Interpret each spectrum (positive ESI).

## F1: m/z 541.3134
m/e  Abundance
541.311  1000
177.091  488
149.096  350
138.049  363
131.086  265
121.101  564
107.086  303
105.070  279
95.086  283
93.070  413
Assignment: By mass alone: 149.096 C10H13O+, 131.086 C10H11+, 121.101 C9H13+, 107.086 C8H11+, 105.070 C8H9+, 95.086 C7H11+, 93.070 C7H9+. Retention time: 722 s.

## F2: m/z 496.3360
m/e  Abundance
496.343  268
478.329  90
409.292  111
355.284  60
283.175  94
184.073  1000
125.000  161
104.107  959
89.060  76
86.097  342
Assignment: By mass alone: 104.107 C5H14NO+, 89.060 C4H9O2+, 86.097 C5H12N+. Commonly read as 104.107 (choline), though other structures fit. Retention time: 792 s.

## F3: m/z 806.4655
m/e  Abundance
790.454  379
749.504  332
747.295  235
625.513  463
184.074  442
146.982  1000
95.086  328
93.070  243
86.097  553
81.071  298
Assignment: By mass alone: 95.086 C7H11+, 93.070 C7H9+, 86.097 C5H12N+, 81.071 C6H9+. Retention time: 734 s.

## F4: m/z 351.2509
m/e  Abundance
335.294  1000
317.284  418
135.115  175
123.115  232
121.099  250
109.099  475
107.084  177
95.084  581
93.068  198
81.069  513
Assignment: Best ion formula, uncertain: C19H36NaO4+. A better scan would help confirm this. Retention time: 763 s.

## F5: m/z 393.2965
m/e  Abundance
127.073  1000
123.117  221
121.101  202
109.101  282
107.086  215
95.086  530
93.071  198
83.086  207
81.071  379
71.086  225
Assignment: By mass alone: 123.117 C9H15+, 121.101 C9H13+, 109.101 C8H13+, 107.086 C8H11+, 95.086 C7H11+, 93.071 C7H9+, 83.086 C6H11+, 81.071 C6H9+. Retention time: 773 s.

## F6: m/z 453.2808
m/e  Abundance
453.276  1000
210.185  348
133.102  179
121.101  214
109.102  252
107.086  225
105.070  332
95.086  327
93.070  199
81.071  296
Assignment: By mass alone: 133.102 C10H13+, 121.101 C9H13+, 109.102 C8H13+, 107.086 C8H11+, 105.070 C8H9+, 95.086 C7H11+, 93.070 C7H9+, 81.071 C6H9+. Formula candidates: C20H41N2O9+ (92% of fragment height). Retention time: 718 s.

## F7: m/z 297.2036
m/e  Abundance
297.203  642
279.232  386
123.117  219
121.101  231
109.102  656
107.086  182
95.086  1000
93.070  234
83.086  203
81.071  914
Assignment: By mass alone: 95.086 C7H11+, 93.070 C7H9+, 83.086 C6H11+, 81.071 C6H9+. Formula candidates: C15H30NaO4+ (87% of fragment height). Retention time: 765 s.

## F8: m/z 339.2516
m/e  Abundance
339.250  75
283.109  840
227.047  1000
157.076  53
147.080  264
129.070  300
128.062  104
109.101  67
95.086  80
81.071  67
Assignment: By mass alone: 129.070 C10H9+, 109.101 C8H13+, 95.086 C7H11+, 81.071 C6H9+. Retention time: 740 s.

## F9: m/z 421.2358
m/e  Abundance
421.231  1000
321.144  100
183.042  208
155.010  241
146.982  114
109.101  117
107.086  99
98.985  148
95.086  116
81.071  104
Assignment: By mass alone: 109.101 C8H13+, 107.086 C8H11+, 95.086 C7H11+, 81.071 C6H9+. Retention time: 746 s.

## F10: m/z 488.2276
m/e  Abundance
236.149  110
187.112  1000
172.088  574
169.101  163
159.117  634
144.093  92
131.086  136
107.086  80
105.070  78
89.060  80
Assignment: Best ion formula, uncertain: C26H34NO8+. Estimated probability 0.77. Retention time: 783 s.
Assigned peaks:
89.060 = C4H9O2+
105.070 = C8H9+
107.086 = C8H11+
131.086 = C10H11+
159.117 = C12H15+
169.101 = C13H13+
172.088 = C12H12O+•
187.112 = C13H15O+
236.149 = C10H22NO5+

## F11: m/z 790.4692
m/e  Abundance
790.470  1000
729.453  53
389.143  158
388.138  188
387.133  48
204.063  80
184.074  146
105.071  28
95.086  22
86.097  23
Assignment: By mass alone: 105.071 C8H9+, 95.086 C7H11+, 86.097 C5H12N+. Retention time: 726 s.

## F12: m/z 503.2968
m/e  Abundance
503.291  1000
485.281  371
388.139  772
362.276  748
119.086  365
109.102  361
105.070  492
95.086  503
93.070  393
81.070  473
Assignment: By mass alone: 119.086 C9H11+, 109.102 C8H13+, 105.070 C8H9+, 95.086 C7H11+, 93.070 C7H9+, 81.070 C6H9+. Retention time: 711 s.

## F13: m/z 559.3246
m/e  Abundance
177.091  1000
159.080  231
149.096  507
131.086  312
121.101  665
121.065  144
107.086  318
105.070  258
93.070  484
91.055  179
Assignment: Best ion formula, uncertain: C32H47O8+. Another ion of the same compound would help confirm this. Estimated probability 0.50. Retention time: 779 s.
Assigned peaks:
91.055 = C7H7+
93.070 = C7H9+
105.070 = C8H9+
107.086 = C8H11+
121.065 = C8H9O+
121.101 = C9H13+
131.086 = C10H11+
149.096 = C10H13O+
159.080 = C11H11O+
177.091 = C11H13O2+

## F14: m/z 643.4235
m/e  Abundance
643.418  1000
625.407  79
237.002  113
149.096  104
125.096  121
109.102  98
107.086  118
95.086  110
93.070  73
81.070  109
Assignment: By mass alone: 125.096 C8H13O+, 109.102 C8H13+, 107.086 C8H11+, 95.086 C7H11+, 93.070 C7H9+, 81.070 C6H9+. Retention time: 755 s.

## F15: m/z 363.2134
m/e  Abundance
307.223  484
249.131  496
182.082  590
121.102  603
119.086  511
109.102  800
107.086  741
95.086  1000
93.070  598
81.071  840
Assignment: By mass alone: 121.102 C9H13+, 119.086 C9H11+, 109.102 C8H13+, 107.086 C8H11+, 95.086 C7H11+, 93.070 C7H9+, 81.071 C6H9+. Formula candidates: C17H35N2O2S2+ (76% of fragment height); C16H31N2O7+ (86% of fragment height). Retention time: 725 s.

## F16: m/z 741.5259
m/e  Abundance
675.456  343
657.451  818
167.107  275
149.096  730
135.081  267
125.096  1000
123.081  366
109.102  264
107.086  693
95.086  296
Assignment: Best ion formula, uncertain: C40H73N2O10+. Estimated probability 0.63. Retention time: 803 s.
Assigned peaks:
95.086 = C7H11+
107.086 = C8H11+
109.102 = C8H13+
123.081 = C8H11O+
125.096 = C8H13O+
135.081 = C9H11O+
149.096 = C10H13O+
167.107 = C10H15O2+

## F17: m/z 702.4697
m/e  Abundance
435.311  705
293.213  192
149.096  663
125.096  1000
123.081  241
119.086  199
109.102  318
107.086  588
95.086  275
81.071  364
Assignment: By mass alone: 149.096 C10H13O+, 125.096 C8H13O+, 123.081 C8H11O+, 119.086 C9H11+, 109.102 C8H13+, 107.086 C8H11+, 95.086 C7H11+. Formula candidates: C37H69NO9P+ (91% of fragment height). Retention time: 771 s.

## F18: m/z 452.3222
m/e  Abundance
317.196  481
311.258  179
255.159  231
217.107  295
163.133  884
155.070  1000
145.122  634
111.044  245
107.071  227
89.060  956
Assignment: [M+NH4]+ of C22H42O8, probably Bis[2-(2-butoxyethoxy)ethyl] hexandioate, CCCCOCCOCCOC(=O)CCCCC(=O)OCCOCCOCCCC. Estimated probability 0.75. Retention time: 724 s.
Structure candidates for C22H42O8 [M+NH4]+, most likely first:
Bis[2-(2-butoxyethoxy)ethyl] hexandioate, CCCCOCCOCCOC(=O)CCCCC(=O)OCCOCCOCCCC (75%)
something else (25%)
Assigned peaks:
89.060 = C4H9O2+
107.071 = C4H11O3+
111.044 = C6H7O2+
145.122 = C8H17O2+
155.070 = C8H11O3+
163.133 = C8H19O3+
217.107 = C10H17O5+
311.258 = C19H35O3+

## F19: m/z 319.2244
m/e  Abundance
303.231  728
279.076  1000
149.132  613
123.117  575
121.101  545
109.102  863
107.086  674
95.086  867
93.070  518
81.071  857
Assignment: Composition C18H32NaO3+; not identified further. Another ion of the same compound would help confirm this. Estimated probability 0.97. Retention time: 721 s.
Assigned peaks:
81.071 = C6H9+
93.070 = C7H9+
95.086 = C7H11+
107.086 = C8H11+
109.102 = C8H13+
121.101 = C9H13+
123.117 = C9H15+
149.132 = C11H17+

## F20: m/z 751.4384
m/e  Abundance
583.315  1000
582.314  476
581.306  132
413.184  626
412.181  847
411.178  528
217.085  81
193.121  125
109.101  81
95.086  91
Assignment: By mass alone: 109.101 C8H13+. Retention time: 717 s.

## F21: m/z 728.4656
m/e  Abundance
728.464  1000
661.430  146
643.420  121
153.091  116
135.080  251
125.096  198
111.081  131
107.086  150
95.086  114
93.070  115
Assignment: By mass alone: 135.080 C9H11O+, 125.096 C8H13O+, 111.081 C7H11O+, 107.086 C8H11+, 95.086 C7H11+, 93.070 C7H9+. Retention time: 764 s.

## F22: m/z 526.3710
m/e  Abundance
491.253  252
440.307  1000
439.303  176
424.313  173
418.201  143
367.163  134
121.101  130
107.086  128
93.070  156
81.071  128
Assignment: By mass alone: 121.101 C9H13+, 107.086 C8H11+, 93.070 C7H9+, 81.071 C6H9+. Retention time: 742 s.

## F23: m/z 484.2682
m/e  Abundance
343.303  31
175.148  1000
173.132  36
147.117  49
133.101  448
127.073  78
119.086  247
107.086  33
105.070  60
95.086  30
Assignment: By mass alone: 133.101 C10H13+, 119.086 C9H11+, 105.070 C8H9+. Formula candidates: C28H38NO6+ (91% of fragment height). Retention time: 710 s.

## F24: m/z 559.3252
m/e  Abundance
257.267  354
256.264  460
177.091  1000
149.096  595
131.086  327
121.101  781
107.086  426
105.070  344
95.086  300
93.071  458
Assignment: By mass alone: 149.096 C10H13O+, 131.086 C10H11+, 121.101 C9H13+, 107.086 C8H11+, 105.070 C8H9+, 95.086 C7H11+, 93.071 C7H9+. Formula candidates: C24H51N2O10S+ (95% of fragment height). Retention time: 750 s.

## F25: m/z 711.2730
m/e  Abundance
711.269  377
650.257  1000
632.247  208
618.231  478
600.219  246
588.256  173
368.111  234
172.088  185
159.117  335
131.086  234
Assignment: By mass alone: 159.117 C12H15+, 131.086 C10H11+. Retention time: 758 s.

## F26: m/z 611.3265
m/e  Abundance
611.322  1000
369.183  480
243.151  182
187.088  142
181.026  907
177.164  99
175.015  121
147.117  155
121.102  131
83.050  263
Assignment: By mass alone: 147.117 C11H15+, 121.102 C9H13+, 83.050 C5H7O+. Retention time: 799 s.

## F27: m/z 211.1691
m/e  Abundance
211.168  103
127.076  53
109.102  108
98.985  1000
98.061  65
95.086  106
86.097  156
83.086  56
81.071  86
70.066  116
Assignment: By mass alone: 127.076 C7H11O2+, 109.102 C8H13+, 95.086 C7H11+, 83.086 C6H11+, 81.071 C6H9+. Retention time: 721 s.

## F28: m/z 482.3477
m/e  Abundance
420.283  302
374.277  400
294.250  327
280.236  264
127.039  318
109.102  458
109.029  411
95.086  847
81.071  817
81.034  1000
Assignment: Likely formula C27H44O6 ([M+NH4]+, ion C27H48NO6+). Estimated probability 0.80. Retention time: 801 s.
Assigned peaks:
81.034 = C5H5O+
81.071 = C6H9+
95.086 = C7H11+
109.029 = C6H5O2+
109.102 = C8H13+
127.039 = C6H7O3+

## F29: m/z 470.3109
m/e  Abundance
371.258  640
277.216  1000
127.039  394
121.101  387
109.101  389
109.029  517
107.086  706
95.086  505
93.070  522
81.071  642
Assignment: Best ion formula, uncertain: C25H44NO7+. Estimated probability 0.72. Retention time: 714 s.
Assigned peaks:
81.071 = C6H9+
93.070 = C7H9+
95.086 = C7H11+
107.086 = C8H11+
109.029 = C6H5O2+
109.101 = C8H13+
121.101 = C9H13+
127.039 = C6H7O3+
277.216 = C18H29O2+
371.258 = C24H35O3+ (loss of CH9NO4)

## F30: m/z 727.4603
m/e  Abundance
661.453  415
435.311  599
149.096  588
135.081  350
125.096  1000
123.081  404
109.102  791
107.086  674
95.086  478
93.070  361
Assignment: Best ion formula, uncertain: C37H68NaO12+. Another ion of the same compound would help confirm this. Estimated probability 0.55. Retention time: 769 s.
Assigned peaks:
93.070 = C7H9+
95.086 = C7H11+
107.086 = C8H11+
109.102 = C8H13+
123.081 = C8H11O+
125.096 = C8H13O+
135.081 = C9H11O+
149.096 = C10H13O+
435.311 = C26H43O5+

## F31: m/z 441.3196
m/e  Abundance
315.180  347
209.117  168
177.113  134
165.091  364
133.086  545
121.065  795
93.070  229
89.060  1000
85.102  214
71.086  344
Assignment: [M+H]+ of C25H44O6; a weak lead is CCCCCCCCCc1ccc(OCCOCCOCCOCCOCCO)cc1 or something close to it. Likely class: Benzene and substituted derivatives. Estimated probability 0.50. Retention time: 770 s.
Structure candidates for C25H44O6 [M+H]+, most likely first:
CCCCCCC(C)(C)c1ccc(OCCOCCOCCOCCOCCO)cc1 (23%)
CCCCCCCCCc1ccc(OCCOCCOCCOCCOCCO)cc1 (22%)
something else (55%)
Assigned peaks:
71.086 = C5H11+
85.102 = C6H13+
93.070 = C7H9+
121.065 = C8H9O+
165.091 = C10H13O2+
209.117 = C12H17O3+
315.180 = C16H27O6+

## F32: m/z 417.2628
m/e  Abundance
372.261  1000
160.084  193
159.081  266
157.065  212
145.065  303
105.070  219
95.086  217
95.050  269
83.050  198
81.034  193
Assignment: By mass alone: 157.065 C11H9O+, 105.070 C8H9+, 95.086 C7H11+, 95.050 C6H7O+, 83.050 C5H7O+, 81.034 C5H5O+. Retention time: 719 s.

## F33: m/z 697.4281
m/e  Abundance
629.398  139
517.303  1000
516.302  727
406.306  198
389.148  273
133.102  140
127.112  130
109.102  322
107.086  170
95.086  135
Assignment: By mass alone: 133.102 C10H13+, 127.112 C8H15O+, 109.102 C8H13+, 107.086 C8H11+, 95.086 C7H11+. Retention time: 751 s.

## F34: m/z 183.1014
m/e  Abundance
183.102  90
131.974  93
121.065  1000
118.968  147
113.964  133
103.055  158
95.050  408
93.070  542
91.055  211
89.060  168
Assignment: Tentatively 2-(2-phenoxyethoxy)ethanol, OCCOCCOc1ccccc1 (C10H14O3, [M+H]+). Estimated probability 0.68. Retention time: 779 s.
Structure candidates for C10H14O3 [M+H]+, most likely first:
2-(2-phenoxyethoxy)ethanol, OCCOCCOc1ccccc1 (68%)
something else (32%)
Assigned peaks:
89.060 = C4H9O2+ (loss of C6H6O)
91.055 = C7H7+ (loss of C3H8O3)
93.070 = C7H9+ (loss of C3H6O3)
95.050 = C6H7O+ (loss of C4H8O2)
103.055 = C8H7+ (loss of C2H8O3)
121.065 = C8H9O+ (loss of C2H6O2)
183.102 = C10H15O3+ (precursor)

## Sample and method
Source given for the study: Streptomyces
Mass spectrometer: Q Exactive
Extract: methanol
Study: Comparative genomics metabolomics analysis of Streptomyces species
